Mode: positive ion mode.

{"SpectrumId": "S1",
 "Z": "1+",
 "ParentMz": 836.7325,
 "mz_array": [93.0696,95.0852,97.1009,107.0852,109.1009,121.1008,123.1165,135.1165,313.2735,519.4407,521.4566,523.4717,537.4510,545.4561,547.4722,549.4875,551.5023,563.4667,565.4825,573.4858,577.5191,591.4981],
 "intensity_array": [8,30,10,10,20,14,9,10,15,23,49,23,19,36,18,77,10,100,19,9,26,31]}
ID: Peaks explained: 591.4981 C37H67O5+, 577.5191 C37H69O4+, 563.4667 C35H63O5+, 549.4875 C35H65O4+, 521.4566 C33H61O4+, 95.0852 C7H11+. Tentative composition C51H98NO7+. It comes off at 10.6 min. Energy setting: 35.

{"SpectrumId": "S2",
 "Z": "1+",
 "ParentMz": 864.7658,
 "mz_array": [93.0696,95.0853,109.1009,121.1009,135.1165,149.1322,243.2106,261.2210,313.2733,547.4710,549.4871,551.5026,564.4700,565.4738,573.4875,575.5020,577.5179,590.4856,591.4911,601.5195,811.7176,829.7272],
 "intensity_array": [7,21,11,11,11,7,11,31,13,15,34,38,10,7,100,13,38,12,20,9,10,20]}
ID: Losses from the precursor: H2O + NH3 to 829.7272. Assigned ions: 577.5179 C37H69O4+, 551.5026 C35H67O4+, 549.4871 C35H65O4+. Composition C53H102NO7+; not identified further. Likely class: Glycerolipids. It comes off at 10.6 min. Energy setting: 35.

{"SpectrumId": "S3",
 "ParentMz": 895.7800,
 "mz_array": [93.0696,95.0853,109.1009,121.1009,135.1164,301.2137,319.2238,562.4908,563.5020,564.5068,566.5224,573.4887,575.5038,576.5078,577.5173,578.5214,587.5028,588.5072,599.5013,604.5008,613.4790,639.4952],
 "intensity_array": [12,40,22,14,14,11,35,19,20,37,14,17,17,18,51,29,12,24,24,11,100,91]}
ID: Low-mass fragments fit 135.1164 C10H15+, 121.1009 C9H13+, 109.1009 C8H13+, 95.0853 C7H11+, 93.0696 C7H9+. The spectrum may be mixed. It comes off at 10.6 min. Energy setting: 35.

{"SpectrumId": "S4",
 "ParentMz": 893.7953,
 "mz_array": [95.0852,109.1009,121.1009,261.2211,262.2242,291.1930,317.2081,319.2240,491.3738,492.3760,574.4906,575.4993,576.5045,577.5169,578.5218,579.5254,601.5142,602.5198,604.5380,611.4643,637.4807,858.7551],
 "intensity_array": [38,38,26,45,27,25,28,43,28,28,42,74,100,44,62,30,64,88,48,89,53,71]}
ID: Losses from the precursor: H2O + NH3 to 858.7551. Tentative composition C55H106NO7+. The selected precursor is its M+1 isotope peak. It comes off at 10.6 min. Energy setting: 35.

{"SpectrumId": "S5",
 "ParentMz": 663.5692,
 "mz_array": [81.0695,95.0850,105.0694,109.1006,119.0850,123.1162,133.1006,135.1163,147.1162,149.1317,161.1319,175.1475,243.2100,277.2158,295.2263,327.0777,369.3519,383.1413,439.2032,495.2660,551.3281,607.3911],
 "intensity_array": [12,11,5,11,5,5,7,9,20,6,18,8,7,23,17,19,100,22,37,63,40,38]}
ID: C45H75O3+; most likely C45H74O3 as [M+H]+. No structure assigned. It comes off at 10.6 min. Energy setting: 35.

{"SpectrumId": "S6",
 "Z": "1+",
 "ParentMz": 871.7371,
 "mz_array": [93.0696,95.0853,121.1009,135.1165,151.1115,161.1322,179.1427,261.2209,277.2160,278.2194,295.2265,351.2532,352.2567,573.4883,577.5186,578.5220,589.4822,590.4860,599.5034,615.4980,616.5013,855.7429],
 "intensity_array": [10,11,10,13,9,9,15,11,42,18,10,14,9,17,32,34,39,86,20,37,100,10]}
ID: Fragment formulas: 615.4980 C39H67O5+, 599.5034 C39H67O4+, 589.4822 C37H65O5+, 577.5186 C37H69O4+, 573.4883 C37H65O4+, 277.2160 C18H29O2+. Tentative composition C55H99O7+. Likely class: Glycerolipids. It comes off at 10.6 min. Energy setting: 35.

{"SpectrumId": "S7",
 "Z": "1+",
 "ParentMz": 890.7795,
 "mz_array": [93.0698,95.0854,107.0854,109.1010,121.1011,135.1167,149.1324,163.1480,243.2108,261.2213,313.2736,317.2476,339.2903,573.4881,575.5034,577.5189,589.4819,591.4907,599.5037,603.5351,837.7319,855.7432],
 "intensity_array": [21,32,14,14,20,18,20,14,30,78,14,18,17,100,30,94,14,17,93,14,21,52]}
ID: Losses from the precursor: H2O + NH3 to 855.7432. Assigned ions: 855.7432 C55H99O6+, 577.5189 C37H69O4+, 573.4881 C37H65O4+, 261.2213 C18H29O+, 243.2108 C18H27+, 95.0854 C7H11+. C55H104NO7+; most likely C55H100O7 as [M+NH4]+. No structure assigned. Likely class: Glycerolipids. It comes off at 10.6 min. Energy setting: 35.

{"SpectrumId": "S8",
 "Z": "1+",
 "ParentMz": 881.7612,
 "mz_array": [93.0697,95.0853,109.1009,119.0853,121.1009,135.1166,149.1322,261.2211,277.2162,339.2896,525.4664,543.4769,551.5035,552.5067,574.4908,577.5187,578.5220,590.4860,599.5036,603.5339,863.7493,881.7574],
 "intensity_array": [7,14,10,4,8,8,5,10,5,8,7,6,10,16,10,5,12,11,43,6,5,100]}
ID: Losses from the precursor: H2O to 863.7493. Tentative composition C57H101O6+. It comes off at 10.6 min. Energy setting: 35.

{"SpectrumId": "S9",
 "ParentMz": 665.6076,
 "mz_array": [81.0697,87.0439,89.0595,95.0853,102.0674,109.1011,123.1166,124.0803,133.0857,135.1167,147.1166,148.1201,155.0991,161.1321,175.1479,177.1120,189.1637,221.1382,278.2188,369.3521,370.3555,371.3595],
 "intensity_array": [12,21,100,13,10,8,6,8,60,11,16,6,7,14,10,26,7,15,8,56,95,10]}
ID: Likely the lipid CE 18:3 (C45H74O2, [M+NH4]+). The selected precursor is its M+1 isotope peak. The spectrum may be mixed. It comes off at 10.6 min. Energy setting: 35.

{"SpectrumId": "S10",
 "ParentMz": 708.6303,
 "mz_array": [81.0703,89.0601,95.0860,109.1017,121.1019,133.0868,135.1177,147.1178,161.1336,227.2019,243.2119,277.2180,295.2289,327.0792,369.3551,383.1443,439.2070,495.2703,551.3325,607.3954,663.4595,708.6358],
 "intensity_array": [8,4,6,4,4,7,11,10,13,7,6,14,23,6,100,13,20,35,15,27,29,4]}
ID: Peaks explained: 109.1017 C8H13+, 95.0860 C7H11+, 81.0703 C6H9+. Tentative composition C47H82NO3+. It comes off at 10.6 min. Energy setting: 35.

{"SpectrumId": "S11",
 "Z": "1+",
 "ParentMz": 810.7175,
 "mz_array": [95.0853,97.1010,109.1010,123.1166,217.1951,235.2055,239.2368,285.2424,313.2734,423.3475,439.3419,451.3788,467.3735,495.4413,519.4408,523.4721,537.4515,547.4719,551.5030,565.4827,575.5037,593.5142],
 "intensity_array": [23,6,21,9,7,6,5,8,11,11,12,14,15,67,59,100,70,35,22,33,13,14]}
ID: Fragment formulas: 537.4515 C33H61O5+, 523.4721 C33H63O4+. Tentative composition C49H96NO7+. It comes off at 10.6 min. Energy setting: 35.

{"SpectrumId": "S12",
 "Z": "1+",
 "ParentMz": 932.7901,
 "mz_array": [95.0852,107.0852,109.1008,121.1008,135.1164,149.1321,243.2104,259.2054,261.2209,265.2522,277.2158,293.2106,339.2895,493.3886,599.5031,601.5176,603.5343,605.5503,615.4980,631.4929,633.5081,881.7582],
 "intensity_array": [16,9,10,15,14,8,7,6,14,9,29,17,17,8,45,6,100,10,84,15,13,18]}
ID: Peaks explained: 615.4980 C39H67O5+, 603.5343 C39H71O4+. C57H106NO8+; most likely C57H102O8 as [M+NH4]+. No structure assigned. Likely class: Glycerolipids. It comes off at 10.6 min. Energy setting: 35.

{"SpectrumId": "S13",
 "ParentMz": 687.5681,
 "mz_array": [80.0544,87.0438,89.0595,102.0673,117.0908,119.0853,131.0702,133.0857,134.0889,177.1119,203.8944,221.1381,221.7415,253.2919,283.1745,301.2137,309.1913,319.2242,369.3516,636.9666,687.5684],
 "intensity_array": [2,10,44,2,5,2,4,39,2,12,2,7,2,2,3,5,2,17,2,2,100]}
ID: Tentative composition C45H76NaO3+. The spectrum may be mixed. It comes off at 10.6 min. Energy setting: 35.

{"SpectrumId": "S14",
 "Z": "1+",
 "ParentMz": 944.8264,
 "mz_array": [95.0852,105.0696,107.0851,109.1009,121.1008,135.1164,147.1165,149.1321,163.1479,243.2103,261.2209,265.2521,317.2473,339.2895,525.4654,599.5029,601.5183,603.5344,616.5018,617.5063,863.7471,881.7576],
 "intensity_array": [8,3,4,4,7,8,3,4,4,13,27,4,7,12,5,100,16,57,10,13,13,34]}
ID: C59H110NO7+; most likely C59H106O7 as [M+NH4]+. No structure assigned. It comes off at 10.6 min. Energy setting: 35.

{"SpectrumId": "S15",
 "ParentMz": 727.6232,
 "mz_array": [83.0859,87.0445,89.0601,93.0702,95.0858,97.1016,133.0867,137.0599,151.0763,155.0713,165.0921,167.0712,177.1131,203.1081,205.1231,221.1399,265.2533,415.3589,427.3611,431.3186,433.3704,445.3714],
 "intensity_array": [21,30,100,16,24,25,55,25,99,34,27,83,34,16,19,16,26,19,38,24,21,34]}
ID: Low-mass fragments fit 137.0599 C8H9O2+, 97.1016 C7H13+, 95.0858 C7H11+, 93.0702 C7H9+, 89.0601 C4H9O2+, 87.0445 C4H7O2+, 83.0859 C6H11+. Often a marker: 89.0601 (polyethylene glycol unit); isomers are possible. The spectrum may be mixed. It comes off at 10.6 min. Energy setting: 35.

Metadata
Species: Homo sapiens
Mass spectrometer: Obitrap ID-X Tribrid
Study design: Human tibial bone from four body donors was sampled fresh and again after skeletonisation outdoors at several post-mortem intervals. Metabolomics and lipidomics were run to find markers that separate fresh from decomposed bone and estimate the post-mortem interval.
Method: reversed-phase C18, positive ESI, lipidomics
Time: 2-10 days (fresh, pre-placement)
Material: tibial bone
Decomposition stage: Fresh
Clinical group: deceased body donor
Data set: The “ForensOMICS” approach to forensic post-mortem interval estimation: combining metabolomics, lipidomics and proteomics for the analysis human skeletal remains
